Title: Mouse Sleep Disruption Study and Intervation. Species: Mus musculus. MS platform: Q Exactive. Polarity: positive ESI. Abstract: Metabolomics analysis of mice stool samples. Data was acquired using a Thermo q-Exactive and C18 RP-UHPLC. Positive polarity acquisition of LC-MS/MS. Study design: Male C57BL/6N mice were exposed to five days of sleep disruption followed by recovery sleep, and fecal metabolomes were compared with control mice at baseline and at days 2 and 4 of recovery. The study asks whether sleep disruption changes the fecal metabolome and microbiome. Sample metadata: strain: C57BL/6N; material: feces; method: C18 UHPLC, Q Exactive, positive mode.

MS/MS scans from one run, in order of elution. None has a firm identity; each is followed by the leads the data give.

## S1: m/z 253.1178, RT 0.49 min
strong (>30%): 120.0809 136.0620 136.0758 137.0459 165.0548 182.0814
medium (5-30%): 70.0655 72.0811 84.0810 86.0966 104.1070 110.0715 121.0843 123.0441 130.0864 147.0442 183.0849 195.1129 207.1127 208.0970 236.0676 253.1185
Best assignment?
[M+H]+ of C12H16N2O4; a weak lead is H-Phe-Ser-OH, NC(Cc1ccccc1)C(=O)NC(CO)C(=O)O or something close to it. Likely class: Carboxylic acids and derivatives. (p = 0.52).
Chance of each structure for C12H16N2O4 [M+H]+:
H-Phe-Ser-OH, NC(Cc1ccccc1)C(=O)NC(CO)C(=O)O (0.40)
CC(N)C(=O)NC(Cc1ccc(O)cc1)C(=O)O (0.07)
something else (0.53)
Assigned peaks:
253.1185: precursor
208.0970: C11H14NO3+ loss of CH3NO
207.1127: C11H15N2O2+ loss of CH2O2
195.1129: C10H15N2O2+ loss of C2H2O2
182.0814: C9H12NO3+ loss of C3H5NO
165.0548: C9H9O3+ loss of C3H8N2O
147.0442: C9H7O2+ loss of C3H10N2O2
136.0758: C8H10NO+ loss of C4H7NO3
123.0441: C7H7O2+ loss of C5H10N2O2
86.0966: C5H12N+ loss of C7H5NO4
84.0810: C5H10N+ loss of C7H7NO4
72.0811: C4H10N+ loss of C8H7NO4
70.0655: C4H8N+ loss of C8H9NO4

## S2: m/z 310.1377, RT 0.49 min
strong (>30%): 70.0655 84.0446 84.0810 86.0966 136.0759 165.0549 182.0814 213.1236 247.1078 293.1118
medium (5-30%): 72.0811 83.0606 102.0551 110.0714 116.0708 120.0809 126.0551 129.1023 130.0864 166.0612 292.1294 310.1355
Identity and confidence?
[M+H]+ of C14H19N3O5; a weak lead is Gln-Tyr, NC(=O)CCC(N)C(=O)NC(Cc1ccc(O)cc1)C(=O)O or something close to it. Likely class: Carboxylic acids and derivatives. (p = 0.68).
Chance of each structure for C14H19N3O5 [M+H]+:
Gln-Tyr, NC(=O)CCC(N)C(=O)NC(Cc1ccc(O)cc1)C(=O)O (0.68)
something else (0.32)
Assigned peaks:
293.1118: C14H17N2O5+ loss of NH3
292.1294: C14H18N3O4+ loss of H2O
247.1078: C13H15N2O3+ loss of CH5NO2
213.1236: C10H17N2O3+ loss of C4H3NO2
182.0814: C9H12NO3+ loss of C5H8N2O2
165.0549: C9H9O3+ loss of C5H11N3O2
136.0759: C8H10NO+ loss of C6H10N2O4
126.0551: C6H8NO2+ loss of C8H12N2O3
116.0708: C5H10NO2+ loss of C9H10N2O3
110.0714: C5H8N3+
102.0551: C4H8NO2+
86.0966: C5H12N+
84.0810: C5H10N+
84.0446: C4H6NO+
83.0606: C4H7N2+
72.0811: C4H10N+
70.0655: C4H8N+

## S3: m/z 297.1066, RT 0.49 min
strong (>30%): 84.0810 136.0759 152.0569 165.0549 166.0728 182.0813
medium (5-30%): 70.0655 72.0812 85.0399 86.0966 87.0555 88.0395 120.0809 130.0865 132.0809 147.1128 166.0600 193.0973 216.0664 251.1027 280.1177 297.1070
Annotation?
[M+H]+ of C13H16N2O6; a weak lead is Aspartyltyrosine, NC(CC(=O)O)C(=O)NC(Cc1ccc(O)cc1)C(=O)O or something close to it. Likely class: Carboxylic acids and derivatives. (p = 0.67).
Chance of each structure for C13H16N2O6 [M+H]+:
Aspartyltyrosine, NC(CC(=O)O)C(=O)NC(Cc1ccc(O)cc1)C(=O)O (0.67)
NC(CC(=O)NC(Cc1ccc(O)cc1)C(=O)O)C(=O)O (0.03)
something else (0.30)
Assigned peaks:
297.1070: precursor
251.1027: C12H15N2O4+ loss of CH2O2
216.0664: C12H10NO3+ loss of CH7NO3
193.0973: C10H13N2O2+ loss of C3H4O4
182.0813: C9H12NO3+ loss of C4H5NO3
166.0728: C8H10N2O2+•
165.0549: C9H9O3+ loss of C4H8N2O3
136.0759: C8H10NO+ loss of C5H7NO5
132.0809: C9H10N+ loss of C4H7NO6
88.0395: C3H6NO2+
87.0555: C3H7N2O+
86.0966: C5H12N+
85.0399: C3H5N2O+
84.0810: C5H10N+
72.0812: C4H10N+
70.0655: C4H8N+

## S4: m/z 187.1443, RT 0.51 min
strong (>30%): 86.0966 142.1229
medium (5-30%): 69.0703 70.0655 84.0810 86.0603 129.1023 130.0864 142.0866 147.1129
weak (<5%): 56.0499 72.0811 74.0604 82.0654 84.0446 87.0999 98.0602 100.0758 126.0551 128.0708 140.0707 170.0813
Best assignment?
Ion formula probably C9H19N2O2+. (p = 0.78).
Assigned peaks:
147.1129: C6H15N2O2+ loss of C3H4
142.1229: C8H16NO+ loss of CH3NO
142.0866: C7H12NO2+ loss of C2H7N
100.0758: C5H10NO+ loss of C4H9NO
86.0966: C5H12N+ loss of C4H7NO2
86.0603: C4H8NO+ loss of C5H11NO
84.0810: C5H10N+ loss of C4H9NO2
70.0655: C4H8N+ loss of C5H11NO2
69.0703: C5H9+ loss of C4H10N2O2

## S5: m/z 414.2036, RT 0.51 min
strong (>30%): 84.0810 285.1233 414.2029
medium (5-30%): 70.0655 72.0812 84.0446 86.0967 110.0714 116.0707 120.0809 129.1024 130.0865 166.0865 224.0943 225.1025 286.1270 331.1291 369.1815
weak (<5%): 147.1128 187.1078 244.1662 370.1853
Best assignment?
Neutral losses: CH3NO to 369.1815. Low-mass fragments fit 116.0707 C5H10NO2+, 86.0967 C5H12N+, 84.0810 C5H10N+, 84.0446 C4H6NO+, 72.0812 C4H10N+, 70.0655 C4H8N+. Tentative formulas, best first: C22H28N3O5+ 0.11.

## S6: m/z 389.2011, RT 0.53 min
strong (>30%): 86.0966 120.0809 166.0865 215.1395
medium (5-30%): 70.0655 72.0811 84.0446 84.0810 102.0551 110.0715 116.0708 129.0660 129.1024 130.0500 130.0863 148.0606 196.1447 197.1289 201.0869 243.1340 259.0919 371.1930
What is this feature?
[M+H]+ of C16H28N4O7; a weak lead is Leu-Glu-Gln, CC(C)CC(N)C(=O)NC(CCC(=O)O)C(=O)NC(CCC(N)=O)C(=O)O or something close to it. Likely class: Polypeptides. (p = 0.51).
Assigned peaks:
371.1930: C16H27N4O6+ loss of H2O
259.0919: C10H15N2O6+ loss of C6H14N2O
243.1340: C11H19N2O4+ loss of C5H10N2O3
215.1395: C10H19N2O3+ loss of C6H10N2O4
201.0869: C8H13N2O4+ loss of C8H16N2O3
197.1289: C10H17N2O2+ loss of C6H12N2O5
196.1447: C10H18N3O+ loss of C6H11NO6
166.0865: C9H12NO2+
148.0606: C5H10NO4+
130.0500: C5H8NO3+
129.0660: C5H9N2O2+
116.0708: C5H10NO2+
110.0715: C5H8N3+
102.0551: C4H8NO2+
86.0966: C5H12N+
84.0810: C5H10N+
84.0446: C4H6NO+
72.0811: C4H10N+
70.0655: C4H8N+

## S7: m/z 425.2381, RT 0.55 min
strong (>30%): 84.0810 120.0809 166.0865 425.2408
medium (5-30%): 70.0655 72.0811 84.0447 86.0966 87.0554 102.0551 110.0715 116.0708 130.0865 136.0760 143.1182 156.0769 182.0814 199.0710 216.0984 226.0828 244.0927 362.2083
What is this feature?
Low-mass fragments fit 116.0708 C5H10NO2+, 102.0551 C4H8NO2+, 87.0554 C3H7N2O+, 86.0966 C5H12N+, 84.0810 C5H10N+, 84.0447 C4H6NO+, 72.0811 C4H10N+, 70.0655 C4H8N+.

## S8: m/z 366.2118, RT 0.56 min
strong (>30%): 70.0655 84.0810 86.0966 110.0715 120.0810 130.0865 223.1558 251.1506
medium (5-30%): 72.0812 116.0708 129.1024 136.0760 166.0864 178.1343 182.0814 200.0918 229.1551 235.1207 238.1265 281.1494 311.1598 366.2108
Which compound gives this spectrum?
C17H28N5O4+; most likely C17H27N5O4 as [M+H]+. No structure assigned. A better scan would help confirm this. (p = 0.81).
Chance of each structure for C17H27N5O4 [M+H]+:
CC(C)CC(N)C(=O)NC(Cc1cnc[nH]1)C(=O)N1CCCC1C(=O)O (0.04)
CC(C)CC(NC(=O)C(N)Cc1cnc[nH]1)C(=O)N1CCCC1C(=O)O (0.03)
CCC(C)C(NC(=O)C(N)Cc1cnc[nH]1)C(=O)N1CCCC1C(=O)O (0.03)
something else (0.90)
Assigned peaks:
366.2108: precursor
311.1598: C13H21N5O4+•
281.1494: C14H21N2O4+ loss of C3H7N3
251.1506: C12H19N4O2+ loss of C5H9NO2
229.1551: C11H21N2O3+ loss of C6H7N3O
223.1558: C11H19N4O+ loss of C6H9NO3
200.0918: C9H14NO4+ loss of C8H14N4
182.0814: C9H12NO3+ loss of C8H16N4O
178.1343: C10H16N3+ loss of C7H12N2O4
166.0864: C9H12NO2+
136.0760: C8H10NO+
116.0708: C5H10NO2+
110.0715: C5H8N3+
86.0966: C5H12N+
84.0810: C5H10N+
72.0812: C4H10N+
70.0655: C4H8N+
